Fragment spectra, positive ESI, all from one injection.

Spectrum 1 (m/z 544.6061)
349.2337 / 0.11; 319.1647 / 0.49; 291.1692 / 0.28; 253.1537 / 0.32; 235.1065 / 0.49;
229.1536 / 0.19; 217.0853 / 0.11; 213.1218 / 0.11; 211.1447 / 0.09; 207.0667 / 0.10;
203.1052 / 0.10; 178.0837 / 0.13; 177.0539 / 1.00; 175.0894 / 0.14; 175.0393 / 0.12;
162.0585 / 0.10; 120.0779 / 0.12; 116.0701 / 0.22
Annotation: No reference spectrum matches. No confident formula. Fragments with one fitting formula: 116.0701 C5H10NO2+. tR 4.1 min.

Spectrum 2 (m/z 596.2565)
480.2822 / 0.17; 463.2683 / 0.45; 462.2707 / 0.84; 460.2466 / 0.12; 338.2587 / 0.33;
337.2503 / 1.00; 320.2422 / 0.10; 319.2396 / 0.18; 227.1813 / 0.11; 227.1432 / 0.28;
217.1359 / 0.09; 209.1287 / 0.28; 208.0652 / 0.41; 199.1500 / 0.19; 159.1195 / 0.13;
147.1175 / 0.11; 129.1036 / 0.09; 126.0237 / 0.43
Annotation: Ion formula probably C26H46NO10S2+. This scan alone may not settle the call. tR 4.2 min.

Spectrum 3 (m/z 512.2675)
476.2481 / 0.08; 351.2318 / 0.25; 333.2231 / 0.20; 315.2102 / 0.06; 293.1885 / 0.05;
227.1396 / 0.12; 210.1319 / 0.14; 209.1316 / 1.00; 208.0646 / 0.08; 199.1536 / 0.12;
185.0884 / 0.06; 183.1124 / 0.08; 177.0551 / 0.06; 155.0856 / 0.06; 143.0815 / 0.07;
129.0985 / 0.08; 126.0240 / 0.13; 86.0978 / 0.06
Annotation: C26H42NO7S+; most likely C26H41NO7S as [M+H]+. No structure assigned. tR 4.2 min.
Assigned peaks: 476.2481 C26H38NO5S+ (loss of 2 H2O); 351.2318 C24H31O2+ (loss of C2H11NO5S); 333.2231 C21H33OS+ (loss of C5H9NO6); 315.2102 C24H27+ (loss of C2H15NO7S); 210.1319 C12H20NS+; 209.1316 C16H17+; 208.0646 C7H14NO4S+; 177.0551 C10H9O3+; 155.0856 C12H11+
Candidates for C26H41NO7S [M+H]+, with the chance of each: 0.11 CC(CCC(=O)NCCS(=O)(=O)O)C1CCC2C3C(O)CC4=CC(=O)CCC4(C)C3CC(O)C12C (in silico); 0.89 none of these

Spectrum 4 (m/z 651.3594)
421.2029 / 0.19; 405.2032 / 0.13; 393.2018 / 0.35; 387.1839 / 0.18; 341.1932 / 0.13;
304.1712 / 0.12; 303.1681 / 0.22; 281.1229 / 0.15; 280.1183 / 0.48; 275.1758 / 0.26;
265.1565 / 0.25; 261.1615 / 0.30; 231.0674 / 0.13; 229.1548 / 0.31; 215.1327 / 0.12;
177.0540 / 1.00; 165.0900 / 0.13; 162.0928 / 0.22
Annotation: C32H51N4O10+; most likely C32H50N4O10 as [M+H]+. No structure assigned. This scan alone may not settle the call. tR 4.3 min.
Assigned peaks: 405.2032 C21H29N2O6+; 393.2018 C20H29N2O6+; 341.1932 C13H29N2O8+; 280.1183 C14H18NO5+; 275.1758 C16H23N2O2+; 265.1565 C17H19N3+•; 229.1548 C11H21N2O3+; 177.0540 C10H9O3+; 165.0900 C10H13O2+
Candidates for C32H50N4O10 [M+H]+, with the chance of each: 0.14 CC(C)CC(NC(=O)C(Cc1ccccc1)NCC(=O)C(O)C(O)C(O)CO)C(=O)NC(CC(C)C)C(=O)N1CCCC1C(=O)O (in silico); 0.86 none of these

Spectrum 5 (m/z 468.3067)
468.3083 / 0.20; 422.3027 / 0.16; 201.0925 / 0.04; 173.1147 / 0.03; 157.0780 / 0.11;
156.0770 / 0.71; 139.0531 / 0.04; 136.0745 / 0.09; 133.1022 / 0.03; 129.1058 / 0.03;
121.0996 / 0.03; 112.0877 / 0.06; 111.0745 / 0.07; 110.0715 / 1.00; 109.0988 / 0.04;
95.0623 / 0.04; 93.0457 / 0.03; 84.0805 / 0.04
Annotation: C24H42N3O6+; most likely C24H41N3O6 as [M+H]+. No structure assigned. This scan alone may not settle the call. tR 4.5 min.
Assigned peaks: 468.3083 precursor; 422.3027 C23H40N3O4+ (loss of CH2O2); 156.0770 C6H10N3O2+; 112.0877 C5H10N3+; 110.0715 C5H8N3+
Candidates for C24H41N3O6 [M+H]+, with the chance of each: 0.11 CCCCCCCCC1OOC(CCCCCCCC(=O)NC(Cc2cnc[nH]2)C(=O)O)O1 (in silico); 0.89 none of these

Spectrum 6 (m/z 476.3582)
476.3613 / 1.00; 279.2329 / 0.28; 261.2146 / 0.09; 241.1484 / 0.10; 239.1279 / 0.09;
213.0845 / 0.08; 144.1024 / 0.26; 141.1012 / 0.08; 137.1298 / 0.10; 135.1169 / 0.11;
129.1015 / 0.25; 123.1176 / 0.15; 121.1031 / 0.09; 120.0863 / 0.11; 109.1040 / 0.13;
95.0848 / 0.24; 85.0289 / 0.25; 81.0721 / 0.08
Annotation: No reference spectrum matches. No confident formula. Fragments with one fitting formula: 144.1024 C7H14NO2+, 135.1169 C10H15+, 95.0848 C7H11+, 85.0289 C4H5O2+. tR 4.5 min.

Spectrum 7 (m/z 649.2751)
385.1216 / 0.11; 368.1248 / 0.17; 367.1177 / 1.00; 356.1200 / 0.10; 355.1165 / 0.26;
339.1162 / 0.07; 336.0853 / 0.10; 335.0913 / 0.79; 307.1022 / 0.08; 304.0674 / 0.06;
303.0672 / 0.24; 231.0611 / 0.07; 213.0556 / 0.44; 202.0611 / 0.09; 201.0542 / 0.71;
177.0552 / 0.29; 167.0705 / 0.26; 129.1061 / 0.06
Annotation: C35H41N2O10+; most likely C35H40N2O10 as [M+H]+. No structure assigned. tR 4.7 min.
Assigned peaks: 368.1248 C21H20O6+•; 367.1177 C21H19O6+; 355.1165 C20H19O6+; 339.1162 C27H15+; 336.0853 C19H14NO5+; 335.0913 C20H15O5+; 307.1022 C12H19O9+; 304.0674 C11H14NO9+; 231.0611 C8H11N2O6+; 201.0542 C12H9O3+; 177.0552 C10H9O3+; 167.0705 C9H11O3+
Candidates for C35H40N2O10 [M+H]+, with the chance of each: 0.10 COc1cc(C=CC(=O)NCCCCNC(=O)C=Cc2cc(OC)c3c(c2)C(CO)C(c2cc(OC)c(O)c(OC)c2)O3)ccc1O (in silico); 0.90 none of these

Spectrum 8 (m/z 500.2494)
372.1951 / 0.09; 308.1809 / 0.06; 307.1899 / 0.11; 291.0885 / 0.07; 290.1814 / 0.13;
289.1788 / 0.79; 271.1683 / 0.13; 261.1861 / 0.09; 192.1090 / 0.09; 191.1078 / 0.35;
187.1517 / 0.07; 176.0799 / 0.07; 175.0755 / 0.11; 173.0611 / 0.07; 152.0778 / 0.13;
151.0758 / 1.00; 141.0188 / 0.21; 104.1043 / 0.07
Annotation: C24H38NO10+; most likely C24H34O10 as [M+NH4]+. No structure assigned. This scan alone may not settle the call. tR 4.8 min.
Assigned peaks: 307.1899 C18H27O4+ (loss of C6H11NO6); 289.1788 C18H25O3+; 271.1683 C18H23O2+; 175.0755 C11H11O2+; 151.0758 C9H11O2+; 141.0188 C6H5O4+

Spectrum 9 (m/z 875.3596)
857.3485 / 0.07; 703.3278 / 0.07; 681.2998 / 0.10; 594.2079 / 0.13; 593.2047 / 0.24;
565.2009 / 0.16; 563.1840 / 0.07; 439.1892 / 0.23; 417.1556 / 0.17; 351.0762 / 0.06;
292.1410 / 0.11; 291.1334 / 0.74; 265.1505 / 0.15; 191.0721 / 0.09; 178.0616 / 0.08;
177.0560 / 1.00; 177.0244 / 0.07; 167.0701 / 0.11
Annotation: Ion formula probably C46H55N2O15+. tR 4.9 min.
Assigned peaks: 857.3485 C46H53N2O14+ (loss of H2O); 681.2998 C36H45N2O11+ (loss of C10H10O4); 593.2047 C35H31NO8+•; 565.2009 C26H33N2O12+; 439.1892 C29H27O4+; 417.1556 C22H25O8+; 292.1410 C15H20N2O4+•; 291.1334 C15H19N2O4+; 167.0701 C9H11O3+

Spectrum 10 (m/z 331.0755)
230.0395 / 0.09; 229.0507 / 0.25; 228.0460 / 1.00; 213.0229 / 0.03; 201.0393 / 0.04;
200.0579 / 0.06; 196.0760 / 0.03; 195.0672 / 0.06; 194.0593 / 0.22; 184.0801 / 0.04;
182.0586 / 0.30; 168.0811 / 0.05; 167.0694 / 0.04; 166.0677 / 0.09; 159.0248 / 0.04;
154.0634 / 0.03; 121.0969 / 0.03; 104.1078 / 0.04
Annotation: Ion formula probably C16H15N2O4S+. tR 4.9 min.
Assigned peaks: 228.0460 C10H12O4S+•; 194.0593 C13H8NO+ (loss of C3H7NO3S); 168.0811 C12H10N+ (loss of C4H5NO4S)

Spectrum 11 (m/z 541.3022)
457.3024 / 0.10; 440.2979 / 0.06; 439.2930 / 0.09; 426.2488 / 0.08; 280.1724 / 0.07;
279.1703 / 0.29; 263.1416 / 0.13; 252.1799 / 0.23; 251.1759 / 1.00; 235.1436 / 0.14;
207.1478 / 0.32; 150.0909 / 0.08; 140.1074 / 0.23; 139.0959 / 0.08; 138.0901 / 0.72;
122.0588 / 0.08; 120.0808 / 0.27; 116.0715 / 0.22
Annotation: Ion formula probably C29H41N4O6+. tR 5.1 min.
Assigned peaks: 279.1703 C15H23N2O3+; 251.1759 C14H23N2O2+; 235.1436 C13H19N2O2+; 150.0909 C9H12NO+; 140.1074 C8H14NO+; 138.0901 C6H10N4+•; 120.0808 C8H10N+; 116.0715 C5H10NO2+

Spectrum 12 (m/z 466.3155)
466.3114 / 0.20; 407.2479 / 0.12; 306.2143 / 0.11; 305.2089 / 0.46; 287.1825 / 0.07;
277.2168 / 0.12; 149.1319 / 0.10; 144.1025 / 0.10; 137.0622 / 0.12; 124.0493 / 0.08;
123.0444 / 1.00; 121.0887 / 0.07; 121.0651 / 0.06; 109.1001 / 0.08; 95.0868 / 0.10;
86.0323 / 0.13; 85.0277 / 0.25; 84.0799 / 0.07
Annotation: Ion formula probably C26H44NO6+. tR 5.2 min.
Assigned peaks: 466.3114 precursor; 277.2168 C18H29O2+ (loss of C8H15NO4); 149.1319 C11H17+; 144.1025 C7H14NO2+; 123.0444 C7H7O2+; 121.0651 C8H9O+; 109.1001 C8H13+; 85.0277 C4H5O2+; 84.0799 C5H10N+

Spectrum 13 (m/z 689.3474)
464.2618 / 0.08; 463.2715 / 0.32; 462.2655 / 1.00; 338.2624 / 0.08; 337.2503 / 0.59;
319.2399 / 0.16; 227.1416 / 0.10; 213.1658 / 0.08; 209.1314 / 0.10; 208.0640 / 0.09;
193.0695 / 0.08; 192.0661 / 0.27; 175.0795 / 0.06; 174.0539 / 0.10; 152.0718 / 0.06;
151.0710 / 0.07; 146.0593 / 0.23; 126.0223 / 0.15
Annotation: Ion formula probably C36H53N2O9S+. tR 5.3 min.
Assigned peaks: 337.2503 C16H37N2O3S+; 319.2399 C16H35N2O2S+; 208.0640 C7H14NO4S+; 192.0661 C10H10NO3+; 175.0795 C8H15O2S+; 174.0539 C10H8NO2+; 151.0710 C4H11N2O4+; 146.0593 C9H8NO+; 126.0223 C2H8NO3S+
Candidates for C36H52N2O9S [M+H]+, with the chance of each: 0.16 CC(CCC(=O)NCCS(=O)(=O)O)C1CCC2C3C(O)CC4CC(OC(=O)CC5C(=O)Nc6ccccc65)CCC4(C)C3CC(O)C12C (in silico); 0.84 none of these

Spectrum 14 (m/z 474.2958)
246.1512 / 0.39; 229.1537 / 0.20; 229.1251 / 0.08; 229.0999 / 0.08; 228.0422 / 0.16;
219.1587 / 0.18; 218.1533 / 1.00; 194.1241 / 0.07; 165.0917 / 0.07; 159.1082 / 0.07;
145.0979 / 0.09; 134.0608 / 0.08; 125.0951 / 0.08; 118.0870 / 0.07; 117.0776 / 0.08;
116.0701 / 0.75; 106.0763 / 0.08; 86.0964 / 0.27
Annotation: Ion formula probably C26H40N3O5+. This scan alone may not settle the call. tR 5.3 min.
Assigned peaks: 229.1537 C11H21N2O3+; 228.0422 C13H8O4+•; 218.1533 C14H20NO+; 165.0917 C10H13O2+; 145.0979 C6H13N2O2+; 134.0608 C8H8NO+; 118.0870 C5H12NO2+; 116.0701 C5H10NO2+; 86.0964 C5H12N+

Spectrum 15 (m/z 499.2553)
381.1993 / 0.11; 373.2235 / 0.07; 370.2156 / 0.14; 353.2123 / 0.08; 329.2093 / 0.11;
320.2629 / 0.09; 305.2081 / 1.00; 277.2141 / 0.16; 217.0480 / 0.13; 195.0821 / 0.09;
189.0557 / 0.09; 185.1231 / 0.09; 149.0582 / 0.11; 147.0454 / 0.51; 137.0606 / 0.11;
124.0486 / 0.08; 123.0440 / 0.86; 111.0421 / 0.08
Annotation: Ion formula probably C25H39O10+. This scan alone may not settle the call. tR 5.4 min.

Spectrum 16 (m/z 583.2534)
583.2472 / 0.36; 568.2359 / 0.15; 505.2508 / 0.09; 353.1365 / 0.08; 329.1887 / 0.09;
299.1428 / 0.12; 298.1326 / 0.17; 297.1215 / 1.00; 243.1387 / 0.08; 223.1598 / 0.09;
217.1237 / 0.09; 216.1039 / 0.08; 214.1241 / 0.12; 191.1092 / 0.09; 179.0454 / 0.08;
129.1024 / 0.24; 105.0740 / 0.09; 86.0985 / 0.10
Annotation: Ion formula probably C33H35N4O6+. tR 5.6 min.
Assigned peaks: 329.1887 C24H25O+; 299.1428 C22H19O+; 298.1326 C20H16N3+; 297.1215 C14H19NO6+•; 243.1387 C16H19O2+; 179.0454 C8H7N2O3+; 129.1024 C6H13N2O+

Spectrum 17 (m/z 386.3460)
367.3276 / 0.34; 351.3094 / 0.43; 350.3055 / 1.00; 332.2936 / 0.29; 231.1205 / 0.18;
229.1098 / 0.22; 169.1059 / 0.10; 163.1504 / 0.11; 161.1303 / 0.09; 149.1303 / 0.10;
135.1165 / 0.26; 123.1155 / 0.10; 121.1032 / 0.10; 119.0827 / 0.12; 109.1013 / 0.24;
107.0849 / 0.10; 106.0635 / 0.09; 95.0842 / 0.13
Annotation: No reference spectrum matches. No confident formula. Fragments with one fitting formula: 135.1165 C10H15+, 109.1013 C8H13+, 107.0849 C8H11+. tR 5.7 min.

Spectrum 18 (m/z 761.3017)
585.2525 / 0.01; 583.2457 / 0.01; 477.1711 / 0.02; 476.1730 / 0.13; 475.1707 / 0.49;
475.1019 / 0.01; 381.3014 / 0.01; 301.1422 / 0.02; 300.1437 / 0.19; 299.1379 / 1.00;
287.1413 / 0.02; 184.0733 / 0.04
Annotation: Tentatively Bilirubin glucuronide, C=CC1=C(C)C(=Cc2[nH]c(Cc3[nH]c(C=C4NC(=O)C(C)=C4C=C)c(C)c3CCC(=O)O)c(CCC(=O)OC3OC(C(=O)O)C(O)C(O)C3O)c2C)NC1=O or a related isomer (C39H44N4O12, [M+H]+). Likely class: Tetrapyrroles and derivatives. tR 5.7 min.
Assigned peaks: 475.1707 C23H27N2O9+; 299.1379 C17H19N2O3+
Candidates for C39H44N4O12 [M+H]+, with the chance of each: 0.23 Bilirubin glucuronide, C=CC1=C(C)C(=Cc2[nH]c(Cc3[nH]c(C=C4NC(=O)C(C)=C4C=C)c(C)c3CCC(=O)O)c(CCC(=O)OC3OC(C(=O)O)C(O)C(O)C3O)c2C)NC1=O; 0.21 mono(glucosyluronic acid)bilirubin, C=CC1=C(C)C(=Cc2[nH]c(Cc3[nH]c(C=C4NC(=O)C(C)=C4C=C)c(C)c3CCC(=O)OC3OC(C(=O)O)C(O)C(O)C3O)c(CCC(=O)O)c2C)NC1=O; 0.03 C=CC1=C(C)C(=Cc2[nH]c(Cc3[nH]c(C=C4NC(=O)C(C)=C4C=C)c(C)c3CCC(=O)O)c(CCC(=O)OC3C(O)C(O)OC(C(=O)O)C3O)c2C)NC1=O; 0.03 C=CC1=C(C)C(=Cc2[nH]c(Cc3[nH]c(C=C4NC(=O)C(C)=C4C=C)c(C)c3CCC(=O)O)c(CCC(=O)OC3C(O)OC(C(=O)O)C(O)C3O)c2C)NC1=O; 0.50 none of these

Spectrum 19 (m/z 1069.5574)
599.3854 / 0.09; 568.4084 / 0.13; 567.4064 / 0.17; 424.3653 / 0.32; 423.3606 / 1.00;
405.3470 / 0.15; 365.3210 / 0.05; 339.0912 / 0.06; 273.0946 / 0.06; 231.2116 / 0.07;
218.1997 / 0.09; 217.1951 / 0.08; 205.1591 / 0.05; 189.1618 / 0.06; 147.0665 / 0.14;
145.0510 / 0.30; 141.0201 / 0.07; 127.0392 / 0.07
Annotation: Ion formula C54H85O21+; adduct and structure open. This scan alone may not settle the call. tR 5.7 min.

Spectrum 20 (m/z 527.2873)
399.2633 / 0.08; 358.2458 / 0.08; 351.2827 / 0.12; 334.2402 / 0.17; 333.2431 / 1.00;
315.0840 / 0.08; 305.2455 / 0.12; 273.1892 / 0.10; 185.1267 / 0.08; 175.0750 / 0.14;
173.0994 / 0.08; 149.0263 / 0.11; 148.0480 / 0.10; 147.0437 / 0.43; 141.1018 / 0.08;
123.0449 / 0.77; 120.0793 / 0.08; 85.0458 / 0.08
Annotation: Ion formula probably C27H43O10+. This scan alone may not settle the call. tR 5.8 min.
Assigned peaks: 333.2431 C21H33O3+ (loss of C6H10O7); 175.0750 C11H11O2+; 147.0437 C9H7O2+; 123.0449 C7H7O2+

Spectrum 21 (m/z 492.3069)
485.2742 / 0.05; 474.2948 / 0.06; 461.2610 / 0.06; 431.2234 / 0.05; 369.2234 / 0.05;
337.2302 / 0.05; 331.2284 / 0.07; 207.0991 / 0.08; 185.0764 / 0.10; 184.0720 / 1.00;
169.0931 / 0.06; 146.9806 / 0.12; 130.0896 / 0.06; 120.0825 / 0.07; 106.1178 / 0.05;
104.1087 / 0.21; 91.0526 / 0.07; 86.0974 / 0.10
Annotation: Ion formula probably C24H47NO7P+. tR 5.9 min.
Assigned peaks: 184.0720 C9H12O4+•; 86.0974 C5H12N+

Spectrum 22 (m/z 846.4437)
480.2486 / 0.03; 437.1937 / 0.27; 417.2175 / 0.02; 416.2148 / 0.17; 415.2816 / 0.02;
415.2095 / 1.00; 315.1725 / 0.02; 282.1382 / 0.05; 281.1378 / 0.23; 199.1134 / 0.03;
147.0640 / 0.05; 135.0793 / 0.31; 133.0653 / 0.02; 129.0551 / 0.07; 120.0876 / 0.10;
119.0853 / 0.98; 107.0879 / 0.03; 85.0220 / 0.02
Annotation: Ion formula probably C48H64NO12+. This ion alone may not settle the call. tR 6.0 min.
Assigned peaks: 437.1937 C26H29O6+; 415.2095 C24H31O6+; 281.1378 C15H21O5+; 129.0551 C6H9O3+; 119.0853 C9H11+

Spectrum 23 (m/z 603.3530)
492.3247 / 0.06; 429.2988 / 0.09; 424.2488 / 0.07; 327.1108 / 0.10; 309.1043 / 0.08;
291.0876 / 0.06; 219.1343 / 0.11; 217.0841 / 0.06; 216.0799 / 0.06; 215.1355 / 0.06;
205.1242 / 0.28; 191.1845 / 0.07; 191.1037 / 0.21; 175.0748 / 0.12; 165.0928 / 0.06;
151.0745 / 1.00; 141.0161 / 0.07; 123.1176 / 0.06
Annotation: Ion formula probably C34H51O9+. This scan alone may not settle the call. tR 6.0 min.
Assigned peaks: 429.2988 C27H41O4+ (loss of C7H10O5); 175.0748 C11H11O2+; 151.0745 C9H11O2+; 123.1176 C9H15+

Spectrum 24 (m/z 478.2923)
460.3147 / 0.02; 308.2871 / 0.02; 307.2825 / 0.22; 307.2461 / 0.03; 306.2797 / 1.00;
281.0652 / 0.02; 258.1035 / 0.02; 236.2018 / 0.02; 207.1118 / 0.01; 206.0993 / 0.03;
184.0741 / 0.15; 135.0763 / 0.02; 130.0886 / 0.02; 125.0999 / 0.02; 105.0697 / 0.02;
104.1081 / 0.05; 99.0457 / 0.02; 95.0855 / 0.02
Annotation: Tentatively GP-NAE 18:2, CCCCCC=CCC=CCCCCCCCC(=O)NCCOP(=O)(O)OCC(O)CO or a related isomer (C23H44NO7P, [M+H]+). tR 6.0 min.
Assigned peaks: 306.2797 C20H36NO+ (loss of C3H9O6P); 184.0741 C5H15NO4P+
Candidates for C23H44NO7P [M+H]+, with the chance of each: 0.56 GP-NAE 18:2, CCCCCC=CCC=CCCCCCCCC(=O)NCCOP(=O)(O)OCC(O)CO; 0.44 none of these

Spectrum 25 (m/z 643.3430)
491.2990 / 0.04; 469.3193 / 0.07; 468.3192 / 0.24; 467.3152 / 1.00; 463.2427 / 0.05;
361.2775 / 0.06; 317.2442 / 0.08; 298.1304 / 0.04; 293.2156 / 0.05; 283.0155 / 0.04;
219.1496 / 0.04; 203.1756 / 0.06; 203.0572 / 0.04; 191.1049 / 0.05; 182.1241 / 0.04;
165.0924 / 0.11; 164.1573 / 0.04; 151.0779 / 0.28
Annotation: Ion formula probably C34H52NaO10+. This scan alone may not settle the call. tR 6.0 min.
Assigned peaks: 317.2442 C19H34NaO2+; 191.1049 C10H16NaO2+

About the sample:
Sample origin: Mus musculus
Instrument: maXis
Run details: extract: methanol-water (7:3); material: colon; method: C18 reverse phase, ESI positive, maXis Impact HD; background: antibiotic treated (ampicillin, vancomycin, neomycin, metronidazole); health: healthy; treatment: gavage of Taurocholic acid
Data set: Antibiotic Mice All Tissue
Keywords: Antibiotics, Bile Acids, Mice tissue
MassIVE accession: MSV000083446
